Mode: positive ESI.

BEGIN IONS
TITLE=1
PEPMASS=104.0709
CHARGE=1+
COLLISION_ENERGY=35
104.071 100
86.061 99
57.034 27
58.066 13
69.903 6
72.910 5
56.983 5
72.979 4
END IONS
[M+H]+ of C4H9NO2, probably 3-aminoisobutanoic acid, CC(CN)C(=O)O. (p = 0.80). Elutes at 598 s.
Fragment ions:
- 104.071 C4H10NO2+ precursor
- 86.061 C4H8NO+ (loss of H2O)
- 58.066 C3H8N+ (loss of CH2O2)
- 57.034 C3H5O+ (loss of CH5NO)
Chance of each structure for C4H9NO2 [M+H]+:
- 3-aminoisobutanoic acid, CC(CN)C(=O)O: 0.80
- none of these: 0.20

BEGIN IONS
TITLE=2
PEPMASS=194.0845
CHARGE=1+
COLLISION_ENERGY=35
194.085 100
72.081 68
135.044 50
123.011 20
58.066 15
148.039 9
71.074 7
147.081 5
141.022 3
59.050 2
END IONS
Tentative composition C7H16NO3S+. (p = 0.77). Elutes at 601 s.
Fragment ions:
- 194.085 C7H16NO3S+ precursor
- 123.011 C3H7O3S+ (loss of C4H9N)
- 72.081 C4H10N+
- 58.066 C3H8N+

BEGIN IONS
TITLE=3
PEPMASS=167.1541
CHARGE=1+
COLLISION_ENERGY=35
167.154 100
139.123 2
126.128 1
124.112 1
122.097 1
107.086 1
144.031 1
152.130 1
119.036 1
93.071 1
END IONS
Tentative composition C10H19N2+. (p = 0.88). Elutes at 603 s.
Fragment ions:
- 167.154 C10H19N2+ precursor
- 139.123 C8H15N2+ (loss of C2H4)
- 126.128 C8H16N+ (loss of C2H3N)
- 124.112 C8H14N+ (loss of C2H5N)
- 122.097 C8H12N+ (loss of C2H7N)
- 107.086 C8H11+ (loss of C2H8N2)
- 93.071 C7H9+ (loss of C3H10N2)

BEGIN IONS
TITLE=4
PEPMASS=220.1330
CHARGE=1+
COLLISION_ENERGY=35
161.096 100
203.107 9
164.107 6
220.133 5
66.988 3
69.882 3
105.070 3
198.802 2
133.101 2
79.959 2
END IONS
Tentative composition C13H18NO2+. The call may need more than this one scan. (p = 0.83) The spectrum may be mixed. Elutes at 604 s.
Fragment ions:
- 220.133 C13H18NO2+ precursor
- 203.107 C13H15O2+ (loss of NH3)
- 164.107 C10H14NO+ (loss of C3H4O)
- 161.096 C11H13O+ (loss of C2H5NO)

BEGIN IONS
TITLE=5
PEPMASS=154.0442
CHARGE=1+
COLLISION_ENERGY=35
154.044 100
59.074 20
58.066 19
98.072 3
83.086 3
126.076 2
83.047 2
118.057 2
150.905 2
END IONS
Not annotated. Elutes at 607 s.

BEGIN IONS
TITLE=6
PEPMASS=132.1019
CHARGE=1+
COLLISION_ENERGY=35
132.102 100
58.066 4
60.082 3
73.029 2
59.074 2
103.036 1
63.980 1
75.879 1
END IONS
Likely Beta-alanine betaine, C[N+](C)(C)CCC(=O)[O-] or a close isomer (C6H13NO2, [M+H]+). Class: Organonitrogen compounds. (p = 0.76). Elutes at 608 s.
Fragment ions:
- 132.102 C6H14NO2+ precursor
- 73.029 C3H5O2+ (loss of C3H9N)
- 60.082 C3H10N+ protonated trimethylamine
- 58.066 C3H8N+ dimethyliminium
Chance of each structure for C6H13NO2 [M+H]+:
- Beta-alanine betaine, C[N+](C)(C)CCC(=O)[O-]: 0.76
- none of these: 0.24

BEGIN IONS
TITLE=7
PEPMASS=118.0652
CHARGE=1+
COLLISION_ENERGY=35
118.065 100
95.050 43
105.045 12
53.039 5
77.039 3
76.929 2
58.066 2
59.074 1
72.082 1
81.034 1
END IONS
Tentative composition C8H8N+. Elutes at 609 s.

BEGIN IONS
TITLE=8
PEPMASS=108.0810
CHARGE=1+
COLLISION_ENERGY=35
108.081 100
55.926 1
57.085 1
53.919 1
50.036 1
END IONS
Composition C7H10N+; not identified further. A better scan would help confirm this. Elutes at 609 s.

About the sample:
Acquired on: Q Exactive
Method: HILIC positive mode DDA
Run type: blank
Study: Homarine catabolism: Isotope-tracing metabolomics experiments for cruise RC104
